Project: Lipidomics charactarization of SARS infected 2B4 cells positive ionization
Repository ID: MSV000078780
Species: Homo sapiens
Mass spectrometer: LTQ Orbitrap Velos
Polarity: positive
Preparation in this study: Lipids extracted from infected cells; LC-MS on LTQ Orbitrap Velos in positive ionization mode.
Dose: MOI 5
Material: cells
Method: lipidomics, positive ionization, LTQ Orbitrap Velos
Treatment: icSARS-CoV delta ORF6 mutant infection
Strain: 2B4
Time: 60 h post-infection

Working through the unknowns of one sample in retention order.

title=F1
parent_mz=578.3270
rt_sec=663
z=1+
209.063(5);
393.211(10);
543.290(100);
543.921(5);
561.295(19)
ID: Mass differences fit H2O + NH3 to 543.290. Candidate ion formulas, none certain: C31H48NO9+ (score 0.24, explains 63%). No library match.

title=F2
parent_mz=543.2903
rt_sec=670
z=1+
111.043(11) (C6H7O2+);
119.085(13) (C9H11+);
123.079(36) (C8H11O+);
135.079(80) (C9H11O+);
141.090(9) (C8H13O2+);
151.074(33) (C9H11O2+);
173.095(100) (C12H13O+);
185.152(10) (C11H21O2+);
209.116(74) (C12H17O3+);
340.001(16)
ID: Ion formula probably C31H43O8+. (p = 0.70)

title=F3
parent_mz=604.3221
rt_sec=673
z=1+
95.085(6) (C7H11+);
135.079(100) (C9H11O+ from *C(C)(C)c1ccc(O)cc1);
209.115(39) (C12H17O3+ from *C(C)(C)c1ccc(OCC(O)CO)cc1);
325.177(6) (C21H25O3+);
419.218(11) (C27H31O4+);
493.254(10) (C30H37O6+)
ID: Likely CC(C)(c1ccc(O)cc1)c1ccc(OCC(O)COc2ccc(C(C)(C)c3ccc(OCC(O)CO)cc3)cc2)cc1 (C36H42O7, [M+NH4]+). (p = 0.75).
Structure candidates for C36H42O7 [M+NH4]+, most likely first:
- 75% CC(C)(c1ccc(O)cc1)c1ccc(OCC(O)COc2ccc(C(C)(C)c3ccc(OCC(O)CO)cc3)cc2)cc1
- 4% CC(C)(c1ccc(OCC(O)CO)cc1)c1ccc(Oc2ccc(C(C)(C)c3ccc(OCC(O)CO)cc3)cc2)cc1
- 21% other
